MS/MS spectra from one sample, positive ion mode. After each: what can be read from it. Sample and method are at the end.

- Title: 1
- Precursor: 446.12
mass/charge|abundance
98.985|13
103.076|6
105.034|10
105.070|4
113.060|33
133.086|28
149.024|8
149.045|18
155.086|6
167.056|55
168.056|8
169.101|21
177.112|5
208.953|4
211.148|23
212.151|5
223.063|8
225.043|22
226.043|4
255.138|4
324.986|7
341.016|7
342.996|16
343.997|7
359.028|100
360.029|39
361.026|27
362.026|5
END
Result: Reads as siloxane background ion. Retention 14.3 min.

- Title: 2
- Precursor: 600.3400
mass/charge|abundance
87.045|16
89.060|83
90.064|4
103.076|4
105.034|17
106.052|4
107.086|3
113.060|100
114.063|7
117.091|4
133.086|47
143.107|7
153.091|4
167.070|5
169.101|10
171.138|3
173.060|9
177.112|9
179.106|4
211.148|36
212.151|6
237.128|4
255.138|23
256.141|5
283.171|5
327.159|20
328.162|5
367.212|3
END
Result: Low-mass fragments fit 113.060 C6H9O2+, 89.060 C4H9O2+, 87.045 C4H7O2+. Commonly read as 89.060 (polyethylene glycol unit), though other structures fit. Retention 14.3 min.

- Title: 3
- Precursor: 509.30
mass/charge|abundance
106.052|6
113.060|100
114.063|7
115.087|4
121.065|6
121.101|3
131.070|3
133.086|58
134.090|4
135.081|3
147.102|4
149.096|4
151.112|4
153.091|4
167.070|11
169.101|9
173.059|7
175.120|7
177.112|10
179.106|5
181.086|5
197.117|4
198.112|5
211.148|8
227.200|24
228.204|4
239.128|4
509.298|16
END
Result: Low-mass fragments fit 121.065 C8H9O+, 113.060 C6H9O2+. Retention 14.3 min.

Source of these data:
Organism: Theonella swinhoei
Acquired on: Q Exactive
Study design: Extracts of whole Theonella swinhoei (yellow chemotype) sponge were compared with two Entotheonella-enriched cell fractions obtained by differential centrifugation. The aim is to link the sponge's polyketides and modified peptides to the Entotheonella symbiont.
Material: whole sponge
Strain: yellow chemotype
Data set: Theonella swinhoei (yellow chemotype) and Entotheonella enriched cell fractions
